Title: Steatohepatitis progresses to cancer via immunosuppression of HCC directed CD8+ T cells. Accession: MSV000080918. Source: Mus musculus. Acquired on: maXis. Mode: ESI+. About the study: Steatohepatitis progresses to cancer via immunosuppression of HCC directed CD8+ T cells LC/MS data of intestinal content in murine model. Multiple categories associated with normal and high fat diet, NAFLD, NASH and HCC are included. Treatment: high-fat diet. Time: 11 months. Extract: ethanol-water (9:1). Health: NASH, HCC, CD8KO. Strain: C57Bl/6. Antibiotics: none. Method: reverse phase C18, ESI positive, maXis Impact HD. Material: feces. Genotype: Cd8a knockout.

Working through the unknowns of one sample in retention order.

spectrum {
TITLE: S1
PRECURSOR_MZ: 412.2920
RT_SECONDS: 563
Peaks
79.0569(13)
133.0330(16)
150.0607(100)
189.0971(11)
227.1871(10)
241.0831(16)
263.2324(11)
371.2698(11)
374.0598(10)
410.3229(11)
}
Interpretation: The ion is C23H42NO3S+. This scan alone may not settle the call. Much of the strong signal is not assigned to this ion.

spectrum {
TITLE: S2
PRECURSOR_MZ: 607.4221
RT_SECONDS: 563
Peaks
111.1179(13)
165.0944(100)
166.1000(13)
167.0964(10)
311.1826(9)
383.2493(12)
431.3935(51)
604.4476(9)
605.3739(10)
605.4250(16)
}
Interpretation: Best ion formula, uncertain: C35H59O8+. Much of the strong signal is not assigned to this ion.

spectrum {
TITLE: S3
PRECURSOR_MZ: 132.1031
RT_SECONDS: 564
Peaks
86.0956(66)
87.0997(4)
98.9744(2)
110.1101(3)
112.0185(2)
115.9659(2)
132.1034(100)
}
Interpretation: Tentatively Leucine, CC(C)CC(N)C(=O)O or a related isomer (C6H13NO2, [M+H]+). Likely class: Carboxylic acids and derivatives. Confidence 0.63.
Assigned peaks: 86.0956 C5H12N+ loss of CH2O2 | 132.1034 C6H14NO2+ precursor
Candidates for C6H13NO2 [M+H]+, with the chance of each: Leucine, CC(C)CC(N)C(=O)O 0.63 | Isoleucine, CCC(C)C(N)C(=O)O 0.06 | not listed 0.31

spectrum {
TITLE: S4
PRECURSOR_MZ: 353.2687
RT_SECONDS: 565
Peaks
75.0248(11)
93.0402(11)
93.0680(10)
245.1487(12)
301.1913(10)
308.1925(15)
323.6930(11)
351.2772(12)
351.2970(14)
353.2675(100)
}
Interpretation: Best ion formula, uncertain: C19H38NaO4+. This ion alone may not settle the call.

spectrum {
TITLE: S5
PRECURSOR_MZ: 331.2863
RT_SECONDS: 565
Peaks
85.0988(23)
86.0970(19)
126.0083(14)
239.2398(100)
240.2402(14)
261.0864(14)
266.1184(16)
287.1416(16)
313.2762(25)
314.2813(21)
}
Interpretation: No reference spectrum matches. No confident formula. Neutral losses: H2O to 313.2762. Fragments with one fitting formula: 86.0970 C5H12N+. Commonly read as 86.0970 (leucine or isoleucine immonium), though other structures fit.

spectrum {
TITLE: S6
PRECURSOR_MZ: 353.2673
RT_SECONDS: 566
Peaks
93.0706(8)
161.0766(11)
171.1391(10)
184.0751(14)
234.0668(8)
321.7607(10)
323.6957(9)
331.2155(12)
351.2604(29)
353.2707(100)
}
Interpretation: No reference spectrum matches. No confident formula. Fragments with one fitting formula: 93.0706 C7H9+.

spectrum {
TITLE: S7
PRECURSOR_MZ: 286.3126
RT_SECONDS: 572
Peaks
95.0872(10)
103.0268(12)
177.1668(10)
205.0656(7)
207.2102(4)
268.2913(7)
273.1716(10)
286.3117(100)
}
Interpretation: Best ion formula, uncertain: C18H40NO+. This scan alone may not settle the call.

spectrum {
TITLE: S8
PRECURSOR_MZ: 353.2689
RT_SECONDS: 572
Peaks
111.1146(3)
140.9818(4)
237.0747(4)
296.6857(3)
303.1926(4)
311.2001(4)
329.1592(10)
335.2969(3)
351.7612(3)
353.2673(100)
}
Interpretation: Best ion formula, uncertain: C19H38NaO4+. This ion alone may not settle the call.

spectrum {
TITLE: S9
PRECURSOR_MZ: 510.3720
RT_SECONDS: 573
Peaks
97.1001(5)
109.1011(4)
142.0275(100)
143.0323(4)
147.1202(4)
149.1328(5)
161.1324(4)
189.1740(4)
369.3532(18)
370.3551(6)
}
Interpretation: Likely CC(C)CCCC(C)C1CCC2C3CC=C4CC(OP(=O)(O)OCCN)CCC4(C)C3CCC12C or a close isomer (C29H52NO4P, [M+H]+). Confidence 0.73.
Assigned peaks: 97.1001 C7H13+ | 109.1011 C8H13+ | 149.1328 C11H17+ | 369.3532 C27H45+
Candidates for C29H52NO4P [M+H]+, with the chance of each: CC(C)CCCC(C)C1CCC2C3CC=C4CC(OP(=O)(O)OCCN)CCC4(C)C3CCC12C 0.34 | not listed 0.66

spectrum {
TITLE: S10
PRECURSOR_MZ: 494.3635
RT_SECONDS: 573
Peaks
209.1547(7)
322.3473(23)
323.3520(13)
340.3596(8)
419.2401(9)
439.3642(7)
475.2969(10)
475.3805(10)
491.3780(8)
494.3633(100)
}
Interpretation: The ion is C25H53NO6P+. This scan alone may not settle the call.

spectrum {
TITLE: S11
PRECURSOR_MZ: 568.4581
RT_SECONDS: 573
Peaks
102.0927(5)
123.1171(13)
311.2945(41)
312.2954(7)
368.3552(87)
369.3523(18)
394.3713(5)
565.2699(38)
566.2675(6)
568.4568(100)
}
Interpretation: Ion C33H62NO6+, likely [M+H]+ of C33H61NO6; structure open. This scan alone may not settle the call. Confidence 0.82.
Assigned peaks: 102.0927 C5H12NO+ | 123.1171 C9H15+ | 311.2945 C20H39O2+ | 368.3552 C23H46NO2+ | 394.3713 C25H48NO2+ | 568.4568 C33H62NO6+ precursor
Candidates for C33H61NO6 [M+H]+, with the chance of each: CCCCCCCCCCCCCCCCCC(=O)OCCN1C(C)(C)CC(OC(=O)CCC(=O)O)CC1(C)C (in silico) 0.18 | not listed 0.82

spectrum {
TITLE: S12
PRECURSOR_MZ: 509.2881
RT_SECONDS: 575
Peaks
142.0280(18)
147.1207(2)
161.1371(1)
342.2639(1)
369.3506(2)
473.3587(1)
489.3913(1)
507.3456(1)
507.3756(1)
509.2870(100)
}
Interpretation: Best ion formula, uncertain: C29H42NaO6+. This ion alone may not settle the call.

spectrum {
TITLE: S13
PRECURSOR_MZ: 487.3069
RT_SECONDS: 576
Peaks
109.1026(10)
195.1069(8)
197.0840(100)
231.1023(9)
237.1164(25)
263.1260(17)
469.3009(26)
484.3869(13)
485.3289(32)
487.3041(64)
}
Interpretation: The ion is C29H43O6+. This scan alone may not settle the call. Much of the strong signal is not assigned to this ion.

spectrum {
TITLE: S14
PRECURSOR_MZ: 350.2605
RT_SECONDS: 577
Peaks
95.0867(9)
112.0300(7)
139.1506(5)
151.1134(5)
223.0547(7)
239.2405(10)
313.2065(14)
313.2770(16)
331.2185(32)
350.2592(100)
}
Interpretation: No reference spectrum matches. No confident formula. Fragments with one fitting formula: 95.0867 C7H11+.

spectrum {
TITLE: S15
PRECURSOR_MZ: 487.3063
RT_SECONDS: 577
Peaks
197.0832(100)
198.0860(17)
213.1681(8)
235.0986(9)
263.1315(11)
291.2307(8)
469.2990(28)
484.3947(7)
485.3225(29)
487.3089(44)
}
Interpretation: The ion is C29H43O6+. This scan alone may not settle the call. Much of the strong signal is not assigned to this ion.

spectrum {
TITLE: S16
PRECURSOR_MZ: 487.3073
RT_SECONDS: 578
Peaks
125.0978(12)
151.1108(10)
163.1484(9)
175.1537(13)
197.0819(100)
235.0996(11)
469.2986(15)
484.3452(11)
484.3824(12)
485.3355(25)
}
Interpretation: Best ion formula, uncertain: C29H43O6+. Confidence 0.57.
Assigned peaks: 125.0978 C8H13O+ | 151.1108 C10H15O+ | 163.1484 C12H19+ | 197.0819 C10H13O4+ | 469.2986 C29H41O5+ loss of H2O
Candidates for C29H42O6 [M+H]+, with the chance of each: Kendomycin, CC1=CC(C)CCC2OC(C3=C(O)C(=O)C(C)=C4OC(O)(C=C43)C(C)CC(C)C1)C(C)C(O)C2C 0.43 | not listed 0.57

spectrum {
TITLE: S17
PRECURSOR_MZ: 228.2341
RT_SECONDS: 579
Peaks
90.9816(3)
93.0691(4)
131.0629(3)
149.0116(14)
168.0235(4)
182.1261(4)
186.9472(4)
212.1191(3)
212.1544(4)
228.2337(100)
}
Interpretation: Best ion formula, uncertain: C14H30NO+. This scan alone may not settle the call.

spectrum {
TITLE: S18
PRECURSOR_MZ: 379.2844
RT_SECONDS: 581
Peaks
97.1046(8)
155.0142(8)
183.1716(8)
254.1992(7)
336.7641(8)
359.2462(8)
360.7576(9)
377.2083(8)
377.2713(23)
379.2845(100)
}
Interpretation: Best ion formula, uncertain: C21H40NaO4+. This scan alone may not settle the call.

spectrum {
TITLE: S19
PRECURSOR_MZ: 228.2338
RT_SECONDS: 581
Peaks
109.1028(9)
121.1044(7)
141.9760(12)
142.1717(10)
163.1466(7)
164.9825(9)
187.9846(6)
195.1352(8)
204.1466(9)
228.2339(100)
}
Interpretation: Best ion formula, uncertain: C14H30NO+. This scan alone may not settle the call.

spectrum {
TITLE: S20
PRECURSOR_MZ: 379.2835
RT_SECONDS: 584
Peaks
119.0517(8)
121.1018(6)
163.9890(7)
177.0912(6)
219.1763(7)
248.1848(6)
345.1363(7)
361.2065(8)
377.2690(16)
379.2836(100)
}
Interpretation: Best ion formula, uncertain: C21H40NaO4+. This scan alone may not settle the call.

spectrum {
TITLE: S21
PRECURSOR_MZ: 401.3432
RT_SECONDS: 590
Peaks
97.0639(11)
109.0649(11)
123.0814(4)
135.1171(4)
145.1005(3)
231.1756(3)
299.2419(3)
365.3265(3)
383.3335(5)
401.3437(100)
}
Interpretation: Best ion formula, uncertain: C27H45O2+. Confidence 0.86.
Assigned peaks: 97.0639 C6H9O+ | 109.0649 C7H9O+ | 123.0814 C8H11O+ | 135.1171 C10H15+ | 145.1005 C11H13+ | 231.1756 C16H23O+ | 383.3335 C27H43O+ loss of H2O | 401.3437 C27H45O2+ precursor
Candidates for C27H44O2 [M+H]+, with the chance of each: alfacalcidol, C=C1C(=CC=C2CCCC3(C)C2CCC3C(C)CCCC(C)C)CC(O)CC1O 0.10 | CCC(CCC(C)(C)O)C1CCC2C3CCC4=CC(=O)CCC4(C)C3CCC12C 0.08 | CC(C)CCCC(C)C1(O)CCC2C3CCC4=CC(=O)CCC4(C)C3CCC21C 0.07 | CC(C)CC(O)CC(C)C1CCC2C3CCC4=CC(=O)CCC4(C)C3CCC12C 0.06 | 3-oxocholest-4-en-26-ol, CC(CO)CCCC(C)C1CCC2C3CCC4=CC(=O)CCC4(C)C3CCC12C 0.05 | not listed 0.64

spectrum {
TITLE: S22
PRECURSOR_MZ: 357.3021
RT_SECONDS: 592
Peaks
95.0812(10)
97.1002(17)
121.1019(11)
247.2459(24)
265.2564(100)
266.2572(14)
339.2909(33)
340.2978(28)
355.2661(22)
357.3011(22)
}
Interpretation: The ion is C21H41O4+. This scan alone may not settle the call. Much of the strong signal is not assigned to this ion.

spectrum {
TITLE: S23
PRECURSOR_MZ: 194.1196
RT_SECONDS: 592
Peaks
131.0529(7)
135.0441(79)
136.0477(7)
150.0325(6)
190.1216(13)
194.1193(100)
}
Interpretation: The ion is C11H16NO2+. This scan alone may not settle the call. Confidence 0.90.
Assigned peaks: 135.0441 C8H7O2+ loss of C3H9N | 194.1193 C11H16NO2+ precursor

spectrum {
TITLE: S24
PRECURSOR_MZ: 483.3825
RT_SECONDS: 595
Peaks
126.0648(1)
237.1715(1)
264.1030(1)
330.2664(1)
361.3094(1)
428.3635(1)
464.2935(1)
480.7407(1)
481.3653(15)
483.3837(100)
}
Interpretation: The ion is C30H52NaO3+. This scan alone may not settle the call.

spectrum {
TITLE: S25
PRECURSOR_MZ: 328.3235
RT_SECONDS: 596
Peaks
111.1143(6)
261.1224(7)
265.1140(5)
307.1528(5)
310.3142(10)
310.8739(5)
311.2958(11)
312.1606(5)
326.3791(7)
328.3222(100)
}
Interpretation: Best ion formula, uncertain: C20H42NO2+.

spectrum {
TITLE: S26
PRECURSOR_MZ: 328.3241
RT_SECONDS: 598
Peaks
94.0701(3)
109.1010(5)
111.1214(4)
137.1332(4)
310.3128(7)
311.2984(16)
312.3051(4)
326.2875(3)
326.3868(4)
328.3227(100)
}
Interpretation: Best ion formula, uncertain: C20H42NO2+.

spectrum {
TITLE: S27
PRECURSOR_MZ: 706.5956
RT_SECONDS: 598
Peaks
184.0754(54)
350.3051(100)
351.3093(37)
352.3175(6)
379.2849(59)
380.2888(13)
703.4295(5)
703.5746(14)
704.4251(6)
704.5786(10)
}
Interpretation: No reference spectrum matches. Candidate ion formulas, none certain: C43H80NO6+, score 0.45.

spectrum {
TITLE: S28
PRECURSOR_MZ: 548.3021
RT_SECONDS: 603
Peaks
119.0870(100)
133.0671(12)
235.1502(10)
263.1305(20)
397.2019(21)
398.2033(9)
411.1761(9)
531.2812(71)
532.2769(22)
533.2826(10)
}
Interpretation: Best ion formula, uncertain: C33H42NO6+. This scan alone may not settle the call. Confidence 0.87.
Assigned peaks: 119.0870 C9H11+ | 235.1502 C18H19+ | 397.2019 C24H29O5+ | 411.1761 C24H27O6+

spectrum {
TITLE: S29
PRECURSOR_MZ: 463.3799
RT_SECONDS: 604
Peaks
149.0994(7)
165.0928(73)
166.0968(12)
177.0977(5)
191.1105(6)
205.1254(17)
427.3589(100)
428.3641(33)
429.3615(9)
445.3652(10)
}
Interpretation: The ion is C29H51O4+. This scan alone may not settle the call.

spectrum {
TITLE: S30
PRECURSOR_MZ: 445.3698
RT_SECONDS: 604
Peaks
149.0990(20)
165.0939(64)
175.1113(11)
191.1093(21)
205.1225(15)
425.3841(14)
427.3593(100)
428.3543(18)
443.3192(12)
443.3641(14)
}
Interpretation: Best ion formula, uncertain: C29H49O3+. Much of the strong signal is not assigned to this ion.

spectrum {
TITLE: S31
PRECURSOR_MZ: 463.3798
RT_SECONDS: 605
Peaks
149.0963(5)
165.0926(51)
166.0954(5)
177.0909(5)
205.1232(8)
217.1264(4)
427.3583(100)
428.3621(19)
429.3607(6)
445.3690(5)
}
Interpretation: Tentatively Cc1c(C)c2c(c(C)c1O)CCC(C)(CCCC(C)CCCC(C)(O)CCCC(C)(C)O)O2 or a related isomer (C29H50O4, [M+H]+). Likely class: Prenol lipids. Confidence 0.51.
Assigned peaks: 149.0963 C10H13O+ | 165.0926 C10H13O2+ | 177.0909 C11H13O2+ | 205.1232 C13H17O2+ | 427.3583 C29H47O2+ loss of 2 H2O | 445.3690 C29H49O3+ loss of H2O
Candidates for C29H50O4 [M+H]+, with the chance of each: Cc1c(C)c2c(c(C)c1O)CCC(C)(CCCC(C)CCCC(C)(O)CCCC(C)(C)O)O2 0.37 | CC1=C(C)C(=O)C(CCC(C)(O)CCCC(C)CCCC(C)CCCC(C)(C)O)=C(C)C1=O 0.10 | Cc1c(C)c2c(c(C)c1O)CCC(C)(CCCC(C)CC(O)CC(C)CCCC(C)(C)O)O2 0.09 | Cc1c(C)c2c(c(C)c1O)CC(O)C(C)(CCCC(C)CCCC(C)CCCC(C)CO)O2 (in silico) 0.04 | not listed 0.40

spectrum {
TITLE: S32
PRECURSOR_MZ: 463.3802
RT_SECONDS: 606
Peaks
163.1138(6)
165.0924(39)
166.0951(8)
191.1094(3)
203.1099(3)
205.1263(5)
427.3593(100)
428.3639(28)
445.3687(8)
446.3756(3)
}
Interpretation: Tentatively Cc1c(C)c2c(c(C)c1O)CCC(C)(CCCC(C)CCCC(C)(O)CCCC(C)(C)O)O2 or a related isomer (C29H50O4, [M+H]+). Likely class: Prenol lipids. Confidence 0.51.
Assigned peaks: 165.0924 C10H13O2+ | 427.3593 C29H47O2+ loss of 2 H2O | 445.3687 C29H49O3+ loss of H2O
Candidates for C29H50O4 [M+H]+, with the chance of each: Cc1c(C)c2c(c(C)c1O)CCC(C)(CCCC(C)CCCC(C)(O)CCCC(C)(C)O)O2 0.37 | CC1=C(C)C(=O)C(CCC(C)(O)CCCC(C)CCCC(C)CCCC(C)(C)O)=C(C)C1=O 0.10 | Cc1c(C)c2c(c(C)c1O)CCC(C)(CCCC(C)CC(O)CC(C)CCCC(C)(C)O)O2 0.09 | Cc1c(C)c2c(c(C)c1O)CC(O)C(C)(CCCC(C)CCCC(C)CCCC(C)CO)O2 (in silico) 0.04 | not listed 0.40

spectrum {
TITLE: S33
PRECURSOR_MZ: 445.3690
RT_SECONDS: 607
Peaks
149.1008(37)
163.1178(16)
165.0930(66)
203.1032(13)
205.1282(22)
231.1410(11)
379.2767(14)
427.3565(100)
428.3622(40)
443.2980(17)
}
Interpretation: Best ion formula, uncertain: C29H49O3+. Much of the strong signal is not assigned to this ion.

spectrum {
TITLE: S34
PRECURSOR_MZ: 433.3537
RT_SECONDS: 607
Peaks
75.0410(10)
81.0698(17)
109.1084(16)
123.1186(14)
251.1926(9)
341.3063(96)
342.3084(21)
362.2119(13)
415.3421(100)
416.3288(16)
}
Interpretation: Best ion formula, uncertain: C24H49O6+. Confidence 0.58.
Assigned peaks: 81.0698 C6H9+ | 341.3063 C21H41O3+ loss of C3H8O3 | 415.3421 C24H47O5+ loss of H2O
Candidates for C24H48O6 [M+H]+, with the chance of each: 3-(2,3-Dihydroxypropoxy)-2-hydroxypropyl stearate, CCCCCCCCCCCCCCCCCC(=O)OCC(O)COCC(O)CO 0.38 | [2-(2,3-dihydroxypropoxy)-3-hydroxypropyl] octadecanoate, CCCCCCCCCCCCCCCCCC(=O)OCC(CO)OCC(O)CO 0.05 | CC(C)CCCCCCCCCCCCCCC(=O)OCC(O)COCC(O)CO 0.04 | not listed 0.53
